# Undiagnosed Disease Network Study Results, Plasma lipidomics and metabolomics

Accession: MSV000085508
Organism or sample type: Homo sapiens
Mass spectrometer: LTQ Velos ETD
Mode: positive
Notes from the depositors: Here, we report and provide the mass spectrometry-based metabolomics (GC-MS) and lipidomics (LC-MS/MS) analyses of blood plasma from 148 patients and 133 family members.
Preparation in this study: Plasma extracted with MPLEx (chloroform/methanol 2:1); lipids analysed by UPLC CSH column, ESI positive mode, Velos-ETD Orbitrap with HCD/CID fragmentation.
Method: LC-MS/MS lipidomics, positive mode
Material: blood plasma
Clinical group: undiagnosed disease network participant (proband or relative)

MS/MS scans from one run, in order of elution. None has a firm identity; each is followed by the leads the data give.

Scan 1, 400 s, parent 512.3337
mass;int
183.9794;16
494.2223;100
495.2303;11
The ion is C24H51NO8P+. A better scan would help confirm this. Much of the strong signal is not assigned to this ion.

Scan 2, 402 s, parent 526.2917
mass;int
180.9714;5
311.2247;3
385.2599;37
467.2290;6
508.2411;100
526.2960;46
Ion formula probably C30H36N7O2+. A better scan would help confirm this. Much of the strong signal is not assigned to this ion.

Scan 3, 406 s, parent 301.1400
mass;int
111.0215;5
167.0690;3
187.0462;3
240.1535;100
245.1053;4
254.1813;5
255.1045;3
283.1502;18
The ion is C16H22NaO4+. Another ion of the same compound would help confirm this. Much of the strong signal is not assigned to this ion.

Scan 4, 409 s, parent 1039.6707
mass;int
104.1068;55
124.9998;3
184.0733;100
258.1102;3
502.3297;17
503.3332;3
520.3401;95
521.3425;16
Ion formula probably C52H101N2O14P2+. Class: Glycerophospholipids.

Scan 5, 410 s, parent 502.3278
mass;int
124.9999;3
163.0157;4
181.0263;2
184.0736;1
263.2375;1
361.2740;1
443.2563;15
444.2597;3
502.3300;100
Mass differences fit C3H9N to 443.2563. Ion formula probably C26H49NO6P+.

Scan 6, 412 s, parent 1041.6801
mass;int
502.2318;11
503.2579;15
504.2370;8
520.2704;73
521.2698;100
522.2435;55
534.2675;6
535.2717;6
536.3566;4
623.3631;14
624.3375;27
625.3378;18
Ion formula probably C52H101N2O14P2+. The selected precursor is its M+2 isotope peak.

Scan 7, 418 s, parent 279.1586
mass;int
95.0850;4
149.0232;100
Tentatively Dibutyl phthalate, CCCCOC(=O)c1ccccc1C(=O)OCCCC or a related isomer (C16H22O4, [M+H]+). Class: Benzene and substituted derivatives.
Ranked candidates for C16H22O4 [M+H]+: 52% Dibutyl phthalate, CCCCOC(=O)c1ccccc1C(=O)OCCCC | 7% Diisobutyl phthalate, CC(C)COC(=O)c1ccccc1C(=O)OCC(C)C | 5% MEHP, CCCCC(CC)COC(=O)c1ccccc1C(=O)O | 36% other

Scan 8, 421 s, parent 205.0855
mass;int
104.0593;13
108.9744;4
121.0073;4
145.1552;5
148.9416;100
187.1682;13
Ion formula probably C12H13O3+. A better scan would help confirm this. Much of the strong signal is not assigned to this ion.

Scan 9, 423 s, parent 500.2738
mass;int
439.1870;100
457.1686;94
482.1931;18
The ion is C23H44NNaO7P+. A better scan would help confirm this. Much of the strong signal is not assigned to this ion.

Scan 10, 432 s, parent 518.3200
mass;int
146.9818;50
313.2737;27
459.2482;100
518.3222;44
Mass differences fit C3H9N to 459.2482. Tentatively the lipid LPC 16:0 (C24H50NO7P, [M+Na]+).

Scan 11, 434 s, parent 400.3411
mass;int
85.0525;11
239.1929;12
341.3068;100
The ion is C23H46NO4+. A better scan would help confirm this.

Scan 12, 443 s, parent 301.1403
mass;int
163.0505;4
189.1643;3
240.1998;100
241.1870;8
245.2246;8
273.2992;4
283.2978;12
The ion is C16H22NaO4+. Another ion of the same compound would help confirm this.

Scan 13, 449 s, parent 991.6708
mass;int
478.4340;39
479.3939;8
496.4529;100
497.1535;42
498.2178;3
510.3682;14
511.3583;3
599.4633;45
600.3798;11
The ion is C48H101N2O14P2+. A better scan would help confirm this.

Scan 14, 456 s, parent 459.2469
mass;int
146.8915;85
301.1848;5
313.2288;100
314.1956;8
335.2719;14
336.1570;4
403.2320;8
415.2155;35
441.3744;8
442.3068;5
Ion formula probably C21H41NaO7P+. A better scan would help confirm this.

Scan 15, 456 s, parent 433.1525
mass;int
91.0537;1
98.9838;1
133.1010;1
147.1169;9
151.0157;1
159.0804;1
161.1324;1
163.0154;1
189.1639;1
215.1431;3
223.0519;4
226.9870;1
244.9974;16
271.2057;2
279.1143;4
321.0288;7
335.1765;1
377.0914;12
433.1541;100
Mass differences fit C4H8 to 377.0914. By mass alone: 147.1169 C11H15+. Ranked ion formulas (unconfirmed): C24H27NaO4P+ (score 0.19, explains 100%). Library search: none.

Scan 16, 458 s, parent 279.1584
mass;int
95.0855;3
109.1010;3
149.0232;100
Tentatively Dibutyl phthalate, CCCCOC(=O)c1ccccc1C(=O)OCCCC or a related isomer (C16H22O4, [M+H]+). Class: Benzene and substituted derivatives.
Ranked candidates for C16H22O4 [M+H]+: 52% Dibutyl phthalate, CCCCOC(=O)c1ccccc1C(=O)OCCCC | 7% Diisobutyl phthalate, CC(C)COC(=O)c1ccccc1C(=O)OCC(C)C | 5% MEHP, CCCCC(CC)COC(=O)c1ccccc1C(=O)O | 36% other

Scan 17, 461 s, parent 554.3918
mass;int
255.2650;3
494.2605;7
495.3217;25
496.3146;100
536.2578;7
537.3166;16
Ion formula probably C26H57N3O7P+. A better scan would help confirm this.

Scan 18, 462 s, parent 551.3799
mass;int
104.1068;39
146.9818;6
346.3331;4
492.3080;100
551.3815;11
Mass differences fit C3H9N to 492.3080. By mass alone: 104.1068 C5H14NO+. No confident formula. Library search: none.

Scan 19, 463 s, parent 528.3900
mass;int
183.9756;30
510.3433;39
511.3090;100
Ion formula probably C29H54NO7+. A better scan would help confirm this. Much of the strong signal is not assigned to this ion.
